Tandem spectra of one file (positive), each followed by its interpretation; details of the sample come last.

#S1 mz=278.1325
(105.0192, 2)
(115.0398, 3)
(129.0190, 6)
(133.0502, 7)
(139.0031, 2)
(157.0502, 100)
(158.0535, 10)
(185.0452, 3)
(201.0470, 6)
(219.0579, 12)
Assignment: [M+H]+ of C12H20O7, probably Triethyl citrate, CCOC(=O)CC(O)(CC(=O)OCC)C(=O)OCC. Class: Carboxylic acids and derivatives. The selected precursor is its M+1 isotope peak. (p = 0.86). Elutes at 622 s.

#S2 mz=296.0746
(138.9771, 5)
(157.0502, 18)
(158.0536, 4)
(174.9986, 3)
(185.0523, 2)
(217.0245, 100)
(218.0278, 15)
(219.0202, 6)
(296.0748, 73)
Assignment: [M+H]+ of C18H15PS, probably Triphenylphosphine sulfide, S=P(c1ccccc1)(c1ccccc1)c1ccccc1. The selected precursor is its M+1 isotope peak. (p = 0.76). Elutes at 647 s.

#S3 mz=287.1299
(143.0611, 2)
(144.0690, 26) [C9H8N2+•]
(145.0720, 2)
(270.1035, 67) [C18H12N3+ (NH3 lost)]
(271.1102, 24)
(272.1146, 3)
(287.1300, 100) [C18H15N4+ precursor]
Assignment: Best ion formula, uncertain: C18H15N4+. (p = 0.67). Elutes at 624 s.
Structure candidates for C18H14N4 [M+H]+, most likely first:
- Nc1ccc(-c2ccc(N)c3cccnc23)c2ncccc12 (in silico) 11%
- not listed 89%

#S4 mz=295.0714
(138.9770, 1) [C6H4PS+]
(157.0502, 12)
(158.0536, 1)
(183.0359, 1)
(203.0922, 1)
(217.0244, 19) [C12H10PS+ from *P(=S)(c1ccccc1)c1ccccc1]
(218.0278, 2)
(219.0203, 1)
(295.0715, 100) [C18H16PS+ precursor]
Assignment: [M+H]+ of C18H15PS, probably Triphenylphosphine sulfide, S=P(c1ccccc1)(c1ccccc1)c1ccccc1. (p = 0.86). Elutes at 646 s.
Structure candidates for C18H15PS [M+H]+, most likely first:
- Triphenylphosphine sulfide, S=P(c1ccccc1)(c1ccccc1)c1ccccc1 86%
- not listed 14%

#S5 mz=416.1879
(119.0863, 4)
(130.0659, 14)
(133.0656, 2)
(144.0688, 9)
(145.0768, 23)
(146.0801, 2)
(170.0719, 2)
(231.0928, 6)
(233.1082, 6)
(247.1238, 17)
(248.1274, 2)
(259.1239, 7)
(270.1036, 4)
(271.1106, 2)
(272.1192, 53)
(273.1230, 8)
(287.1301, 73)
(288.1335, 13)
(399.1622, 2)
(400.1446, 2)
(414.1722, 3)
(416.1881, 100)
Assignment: Low-mass fragments fit 145.0768 C9H9N2+, 130.0659 C9H8N+, 119.0863 C9H11+. No formula scored well. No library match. Elutes at 600 s.

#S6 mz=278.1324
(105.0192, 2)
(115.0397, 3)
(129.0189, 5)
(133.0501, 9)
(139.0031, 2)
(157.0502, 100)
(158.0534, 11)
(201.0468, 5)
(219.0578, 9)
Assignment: [M+H]+ of C12H20O7, probably Triethyl citrate, CCOC(=O)CC(O)(CC(=O)OCC)C(=O)OCC. Class: Carboxylic acids and derivatives. The selected precursor is its M+1 isotope peak. (p = 0.85). Elutes at 643 s.

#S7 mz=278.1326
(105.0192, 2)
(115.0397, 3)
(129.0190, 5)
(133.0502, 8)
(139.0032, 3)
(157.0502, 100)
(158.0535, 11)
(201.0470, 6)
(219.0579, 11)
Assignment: [M+H]+ of C12H20O7, probably Triethyl citrate, CCOC(=O)CC(O)(CC(=O)OCC)C(=O)OCC. Class: Carboxylic acids and derivatives. The selected precursor is its M+1 isotope peak. (p = 0.85). Elutes at 599 s.

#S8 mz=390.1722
(57.0710, 3)
(71.0867, 3)
(144.0692, 2)
(145.0768, 3)
(146.0608, 2)
(149.0240, 20)
(219.0924, 3)
(233.1083, 3)
(234.1160, 17) [C16H14N2+•]
(235.1193, 3)
(246.1034, 100) [C16H12N3+]
(247.1070, 14)
(261.1140, 6)
(297.1144, 22) [C19H13N4+ (C6H7N lost)]
(298.1181, 4)
(373.1458, 13)
(390.1723, 30) [C25H20N5+ precursor]
Assignment: Best ion formula, uncertain: C25H20N5+. (p = 0.66). Elutes at 637 s.

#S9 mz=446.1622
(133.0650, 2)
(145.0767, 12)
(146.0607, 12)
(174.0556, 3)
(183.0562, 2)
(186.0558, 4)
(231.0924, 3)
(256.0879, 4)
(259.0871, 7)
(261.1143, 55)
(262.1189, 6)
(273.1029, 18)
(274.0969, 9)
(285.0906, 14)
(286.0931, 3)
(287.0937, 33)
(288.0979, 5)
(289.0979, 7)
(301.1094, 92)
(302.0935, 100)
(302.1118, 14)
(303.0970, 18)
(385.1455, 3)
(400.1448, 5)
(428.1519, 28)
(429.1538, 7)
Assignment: Losses from the precursor: H2O to 428.1519. Low-mass fragments fit 145.0767 C9H9N2+. Formula candidates: C19H24N7O4S+ (score 0.09, explains 85%). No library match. Elutes at 615 s.

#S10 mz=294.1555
(57.0711, 2)
(129.0191, 3)
(133.0503, 4)
(157.0502, 100)
(158.0535, 7)
(161.0966, 3)
(185.0452, 2)
(203.0922, 5) [C9H15O5+ (C3H9NO2 lost)]
(203.1072, 5)
(217.0245, 14)
(221.1183, 11)
Assignment: [M+NH4]+ of C12H20O7, probably Triethyl citrate, CCOC(=O)CC(O)(CC(=O)OCC)C(=O)OCC. Class: Carboxylic acids and derivatives. (p = 0.89). Elutes at 651 s.
Structure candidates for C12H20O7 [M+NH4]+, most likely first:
- Triethyl citrate, CCOC(=O)CC(O)(CC(=O)OCC)C(=O)OCC 89%
- not listed 11%

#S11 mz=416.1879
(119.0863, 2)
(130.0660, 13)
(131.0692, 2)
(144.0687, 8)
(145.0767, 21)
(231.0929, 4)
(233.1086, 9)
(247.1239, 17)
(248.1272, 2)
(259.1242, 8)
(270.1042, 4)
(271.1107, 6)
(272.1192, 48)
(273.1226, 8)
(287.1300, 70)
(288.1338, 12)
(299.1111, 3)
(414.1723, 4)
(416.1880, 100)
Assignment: Low-mass fragments fit 145.0767 C9H9N2+, 130.0660 C9H8N+. No formula scored well. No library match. Elutes at 642 s.

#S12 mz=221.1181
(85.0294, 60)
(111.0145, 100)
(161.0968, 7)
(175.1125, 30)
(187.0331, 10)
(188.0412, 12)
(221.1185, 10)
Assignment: Likely formula C13H16O3 ([M+H]+, ion C13H17O3+). Elutes at 640 s.

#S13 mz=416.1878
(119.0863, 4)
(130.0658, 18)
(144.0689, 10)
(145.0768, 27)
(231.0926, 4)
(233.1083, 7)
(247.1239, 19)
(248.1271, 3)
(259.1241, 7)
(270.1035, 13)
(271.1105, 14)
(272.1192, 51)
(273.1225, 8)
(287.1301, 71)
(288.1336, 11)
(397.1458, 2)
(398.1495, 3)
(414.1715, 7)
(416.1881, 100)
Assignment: Low-mass fragments fit 145.0768 C9H9N2+, 130.0658 C9H8N+, 119.0863 C9H11+. No formula scored well. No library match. Elutes at 621 s.

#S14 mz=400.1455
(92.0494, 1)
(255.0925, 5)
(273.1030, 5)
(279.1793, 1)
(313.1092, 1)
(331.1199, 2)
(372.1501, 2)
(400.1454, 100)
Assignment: Losses from the precursor: CO to 372.1501. No formula scored well. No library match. Elutes at 598 s.

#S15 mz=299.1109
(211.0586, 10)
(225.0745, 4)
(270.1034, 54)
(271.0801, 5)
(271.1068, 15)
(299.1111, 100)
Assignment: Composition C12H20NaO7+; not identified further. Elutes at 633 s.

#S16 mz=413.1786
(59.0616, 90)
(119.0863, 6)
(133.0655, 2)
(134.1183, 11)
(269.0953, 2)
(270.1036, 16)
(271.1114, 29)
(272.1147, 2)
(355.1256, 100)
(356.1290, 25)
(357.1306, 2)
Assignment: Low-mass fragments fit 134.1183 C6H16NO2+, 119.0863 C9H11+. No formula scored well. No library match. Elutes at 606 s.

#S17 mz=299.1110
(57.8992, 1)
(58.0663, 1)
(71.0867, 1) [C5H11+]
(92.0479, 1)
(140.9339, 1)
(155.0612, 2)
(160.0876, 1)
(182.1486, 1)
(211.0588, 9) [C8H12NaO5+ (C4H8O2 lost)]
(212.0617, 1)
(225.0741, 4) [C9H14NaO5+ (C3H6O2 lost)]
(235.2965, 1)
(256.2870, 1)
(257.1085, 8)
(258.1115, 1)
(270.1031, 1)
(271.0804, 6) [C10H16NaO7+ (C2H4 lost)]
(271.1113, 1)
(272.1182, 1)
(288.3324, 1)
(290.1520, 1)
(297.1149, 2)
(299.1113, 100) [C12H20NaO7+ precursor]
Assignment: [M+Na]+ of C12H20O7, probably Triethyl citrate, CCOC(=O)CC(O)(CC(=O)OCC)C(=O)OCC. (p = 0.76). Elutes at 602 s.
Structure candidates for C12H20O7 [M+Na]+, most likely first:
- Triethyl citrate, CCOC(=O)CC(O)(CC(=O)OCC)C(=O)OCC 76%
- not listed 24%

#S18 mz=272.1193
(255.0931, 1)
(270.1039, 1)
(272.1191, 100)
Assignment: Likely formula C18H13N3 ([M+H]+, ion C18H14N3+). Elutes at 647 s.

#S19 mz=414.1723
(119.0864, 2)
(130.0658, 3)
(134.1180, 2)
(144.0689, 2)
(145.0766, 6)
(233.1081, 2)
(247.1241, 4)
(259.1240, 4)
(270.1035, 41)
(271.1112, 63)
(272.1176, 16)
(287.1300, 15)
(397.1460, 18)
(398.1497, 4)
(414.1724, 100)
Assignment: Losses from the precursor: NH3 to 397.1460. Low-mass fragments fit 145.0766 C9H9N2+, 130.0658 C9H8N+. Formula candidates: C24H26ClN3Na+ (score 0.26, explains 92%). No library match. Elutes at 618 s.

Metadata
Organism: Homo sapiens
MS platform: Q Exactive
This injection: material: cultured cells
Title: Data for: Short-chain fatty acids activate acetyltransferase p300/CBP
